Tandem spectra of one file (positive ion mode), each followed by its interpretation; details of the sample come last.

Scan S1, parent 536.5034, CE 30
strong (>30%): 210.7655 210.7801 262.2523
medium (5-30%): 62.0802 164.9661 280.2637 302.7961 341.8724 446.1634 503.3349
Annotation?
Ion formula probably C34H66NO3+. Another ion of the same compound would help confirm this. Much of the strong signal is not assigned to this ion. Retention time: 639 s.

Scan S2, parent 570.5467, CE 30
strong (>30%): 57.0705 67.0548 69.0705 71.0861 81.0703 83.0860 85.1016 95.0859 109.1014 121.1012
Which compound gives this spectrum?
No formula scored well. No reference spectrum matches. Retention time: 639 s.

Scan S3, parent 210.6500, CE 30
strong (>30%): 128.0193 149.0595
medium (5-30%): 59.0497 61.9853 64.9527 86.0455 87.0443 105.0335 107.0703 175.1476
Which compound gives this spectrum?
No formula scored well. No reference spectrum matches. The spectrum may be mixed. Retention time: 639 s.

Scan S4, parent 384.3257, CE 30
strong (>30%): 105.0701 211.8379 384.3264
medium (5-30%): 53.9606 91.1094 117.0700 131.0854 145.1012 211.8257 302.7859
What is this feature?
Ion formula probably C26H42NO+. Possibly formed in the source. Much of the strong signal is not assigned to this ion. Retention time: 640 s.

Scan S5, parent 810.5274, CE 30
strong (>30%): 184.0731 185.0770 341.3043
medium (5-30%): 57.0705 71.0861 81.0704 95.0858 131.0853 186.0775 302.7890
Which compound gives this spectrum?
Probably PS 38:5, C44H76NO10P, as [M+H]+. Retention time: 641 s.
Peaks: 57.0705 C4H9+ | 71.0861 C5H11+ | 81.0704 C6H9+ | 95.0858 C7H11+ | 131.0853 C10H11+ | 184.0731 C5H15NO4P+

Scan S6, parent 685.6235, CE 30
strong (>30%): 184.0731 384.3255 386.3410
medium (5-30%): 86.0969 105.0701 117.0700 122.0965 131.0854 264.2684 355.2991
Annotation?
No formula scored well. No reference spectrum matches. Retention time: 641 s.

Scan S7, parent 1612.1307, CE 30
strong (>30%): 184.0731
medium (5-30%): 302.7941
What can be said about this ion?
Probably PC 38:6, C46H80NO8P, as [2M+H]+. Another ion of the same compound would help confirm this. Retention time: 642 s.
Peaks: 184.0731 C5H15NO4P+

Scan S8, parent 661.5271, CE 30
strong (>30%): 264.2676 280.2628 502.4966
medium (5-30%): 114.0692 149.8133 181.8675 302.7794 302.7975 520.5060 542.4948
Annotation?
The ion is C36H74N2O6P+. Retention time: 642 s.

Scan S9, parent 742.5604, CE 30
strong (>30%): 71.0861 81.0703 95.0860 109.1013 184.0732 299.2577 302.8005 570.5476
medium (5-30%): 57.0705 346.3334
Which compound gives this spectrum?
No formula scored well. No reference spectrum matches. Retention time: 643 s.

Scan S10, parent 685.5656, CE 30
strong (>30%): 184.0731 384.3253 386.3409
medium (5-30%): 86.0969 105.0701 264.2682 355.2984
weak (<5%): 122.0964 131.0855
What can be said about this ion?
No formula scored well. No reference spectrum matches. The spectrum may be mixed. Retention time: 643 s.

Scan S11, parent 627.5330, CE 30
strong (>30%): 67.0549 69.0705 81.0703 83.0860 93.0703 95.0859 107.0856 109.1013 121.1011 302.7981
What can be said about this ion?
Ion C41H71O4+, likely [M+H-H2O]+ of C41H72O5; structure open. Likely class: Glycerolipids. Retention time: 644 s.
Peaks: 67.0549 C5H7+ | 69.0705 C5H9+ | 81.0703 C6H9+ | 83.0860 C6H11+ | 93.0703 C7H9+ | 95.0859 C7H11+ | 107.0856 C8H11+ | 109.1013 C8H13+ | 121.1011 C9H13+

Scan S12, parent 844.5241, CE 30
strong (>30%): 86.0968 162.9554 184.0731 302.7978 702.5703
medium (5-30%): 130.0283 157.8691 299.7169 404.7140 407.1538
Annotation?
The ion is C46H80KNO8P+. Another ion of the same compound would help confirm this. Retention time: 644 s.

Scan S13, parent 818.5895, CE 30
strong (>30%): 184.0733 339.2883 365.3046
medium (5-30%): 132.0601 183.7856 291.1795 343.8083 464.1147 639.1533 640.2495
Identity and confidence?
The ion is C44H85NO10P+. Retention time: 644 s.

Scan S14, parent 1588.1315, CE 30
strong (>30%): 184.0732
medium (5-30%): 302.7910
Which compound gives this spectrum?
Ion formula probably C90H161N2O16P2+. Retention time: 644 s.
Peaks: 184.0732 C5H15NO4P+

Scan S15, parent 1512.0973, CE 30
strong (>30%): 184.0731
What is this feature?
Probably PC 34:3, C42H78NO8P, as [2M+H]+. Another ion of the same compound would help confirm this. Retention time: 645 s.
Peaks: 184.0731 C5H15NO4P+

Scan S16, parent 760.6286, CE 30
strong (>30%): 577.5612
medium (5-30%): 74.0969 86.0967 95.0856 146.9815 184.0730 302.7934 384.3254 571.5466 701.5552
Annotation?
No formula scored well. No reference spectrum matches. Retention time: 645 s.

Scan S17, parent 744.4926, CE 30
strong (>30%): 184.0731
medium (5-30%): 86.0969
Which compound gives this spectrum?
Probably PC 30:0, C38H76NO8P, as [M+K]+. Another ion of the same compound would help confirm this. The spectrum may be mixed. Retention time: 646 s.
Peaks: 86.0969 C5H12N+

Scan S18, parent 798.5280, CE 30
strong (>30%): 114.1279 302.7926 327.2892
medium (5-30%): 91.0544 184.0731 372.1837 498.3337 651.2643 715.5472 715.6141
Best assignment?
No formula scored well. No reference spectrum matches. Retention time: 646 s.

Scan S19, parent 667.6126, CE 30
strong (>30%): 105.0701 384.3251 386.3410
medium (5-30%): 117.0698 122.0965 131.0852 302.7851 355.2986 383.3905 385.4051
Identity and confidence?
Ion C44H79N2O2+, likely [M+H]+ of C44H78N2O2; structure open. Retention time: 647 s.

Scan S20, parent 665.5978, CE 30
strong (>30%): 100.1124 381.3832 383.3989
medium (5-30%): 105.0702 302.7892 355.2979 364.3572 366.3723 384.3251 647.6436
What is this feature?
No formula scored well. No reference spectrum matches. The spectrum may be mixed. Retention time: 647 s.

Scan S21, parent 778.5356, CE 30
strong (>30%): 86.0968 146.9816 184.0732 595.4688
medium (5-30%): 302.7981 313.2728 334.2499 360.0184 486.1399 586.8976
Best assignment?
Probably PC 34:3, C42H78NO8P, as [M+Na]+. Retention time: 648 s.
Peaks: 86.0968 C5H12N+ | 146.9816 C2H5NaO4P+

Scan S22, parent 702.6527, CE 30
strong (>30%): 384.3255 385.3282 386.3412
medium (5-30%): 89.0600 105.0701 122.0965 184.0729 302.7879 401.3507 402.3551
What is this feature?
No formula scored well. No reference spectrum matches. The spectrum may be mixed. Retention time: 648 s.

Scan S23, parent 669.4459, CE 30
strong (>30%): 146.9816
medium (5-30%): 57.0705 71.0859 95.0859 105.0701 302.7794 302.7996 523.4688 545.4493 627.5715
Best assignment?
No formula scored well. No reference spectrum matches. Retention time: 649 s.

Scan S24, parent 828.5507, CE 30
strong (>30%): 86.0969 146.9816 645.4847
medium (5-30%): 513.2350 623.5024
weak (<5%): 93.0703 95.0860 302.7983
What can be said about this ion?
Ion C46H80NNaO8P+, likely [M+Na]+ of C46H80NO8P; structure open. Likely class: Glycerophospholipids. Retention time: 649 s.
Peaks: 86.0969 C5H12N+ | 93.0703 C7H9+ | 95.0860 C7H11+ | 146.9816 C2H5NaO4P+ | 645.4847 C34H71NaO7P+ loss of C12H9NO

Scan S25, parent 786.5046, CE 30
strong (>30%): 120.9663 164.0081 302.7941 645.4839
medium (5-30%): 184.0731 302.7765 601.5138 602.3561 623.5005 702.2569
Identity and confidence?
The ion is C43H74NNaO8P+. Another ion of the same compound would help confirm this. Retention time: 650 s.

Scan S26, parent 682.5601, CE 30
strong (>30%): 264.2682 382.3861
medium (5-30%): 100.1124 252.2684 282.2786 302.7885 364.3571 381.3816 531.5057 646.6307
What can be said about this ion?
Ion C40H76NO7+, likely [M+H-H2O]+ of C40H77NO8; structure open. Retention time: 652 s.
Peaks: 100.1124 C6H14N+ | 252.2684 C17H34N+ | 264.2682 C18H34N+ | 364.3571 C24H46NO+

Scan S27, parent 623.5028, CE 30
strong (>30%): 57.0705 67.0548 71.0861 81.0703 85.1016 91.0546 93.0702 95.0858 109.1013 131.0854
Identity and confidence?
Ion formula probably C41H67O4+. Retention time: 653 s.
Peaks: 57.0705 C4H9+ | 67.0548 C5H7+ | 71.0861 C5H11+ | 81.0703 C6H9+ | 85.1016 C6H13+ | 91.0546 C7H7+ | 93.0702 C7H9+ | 95.0858 C7H11+ | 109.1013 C8H13+ | 131.0854 C10H11+

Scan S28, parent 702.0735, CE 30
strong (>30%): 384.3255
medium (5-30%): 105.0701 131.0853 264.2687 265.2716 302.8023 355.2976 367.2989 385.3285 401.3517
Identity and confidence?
No formula scored well. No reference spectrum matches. The spectrum may be mixed. Retention time: 653 s.

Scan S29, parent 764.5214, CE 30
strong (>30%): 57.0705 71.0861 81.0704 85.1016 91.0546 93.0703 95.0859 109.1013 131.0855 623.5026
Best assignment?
The ion is C43H75NO8P+. Likely class: Glycerophospholipids. Retention time: 654 s.
Peaks: 57.0705 C4H9+ | 71.0861 C5H11+ | 81.0704 C6H9+ | 85.1016 C6H13+ | 91.0546 C7H7+ | 93.0703 C7H9+ | 95.0859 C7H11+ | 109.1013 C8H13+ | 131.0855 C10H11+

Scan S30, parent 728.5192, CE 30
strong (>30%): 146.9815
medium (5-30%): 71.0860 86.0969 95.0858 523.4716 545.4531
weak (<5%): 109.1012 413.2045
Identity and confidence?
Ion C38H76NNaO8P+, likely [M+Na]+ of C38H76NO8P; structure open. Likely class: Glycerophospholipids. Retention time: 654 s.
Peaks: 71.0860 C5H11+ | 86.0969 C5H12N+ | 95.0858 C7H11+ | 109.1012 C8H13+ | 146.9815 C2H5NaO4P+ | 523.4716 C31H64NaO4+

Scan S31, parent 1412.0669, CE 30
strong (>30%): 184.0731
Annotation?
Ion formula probably C76H153N2O16P2+. Retention time: 656 s.
Peaks: 184.0731 C5H15NO4P+

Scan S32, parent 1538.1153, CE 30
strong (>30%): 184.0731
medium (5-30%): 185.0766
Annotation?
A weak lead: PC 34:2, C42H80NO8P, [2M+Na]+. Another ion of the same compound would help confirm this. Retention time: 656 s.

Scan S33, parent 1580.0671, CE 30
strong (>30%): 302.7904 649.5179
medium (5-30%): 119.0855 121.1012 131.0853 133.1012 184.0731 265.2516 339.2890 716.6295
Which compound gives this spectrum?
The ion is C90H153N2O16P2+. Another ion of the same compound would help confirm this. Much of the strong signal is not assigned to this ion. Retention time: 656 s.

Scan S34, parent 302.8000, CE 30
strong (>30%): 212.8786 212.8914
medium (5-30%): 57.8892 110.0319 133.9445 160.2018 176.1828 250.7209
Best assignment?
Reads as inorganic or metal-containing ion. The spectrum may be mixed. Retention time: 657 s.

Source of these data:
MS platform: Thermo Q Exactive HF-X Orbitrap
Method: data-dependent MS2, positive mode
Run type: pooled QC
This injection: material: Hep3B Cells; chromatography: Reversed phase; Thermo Accucore C30 (150 x 2.1mm,2.6um)
Data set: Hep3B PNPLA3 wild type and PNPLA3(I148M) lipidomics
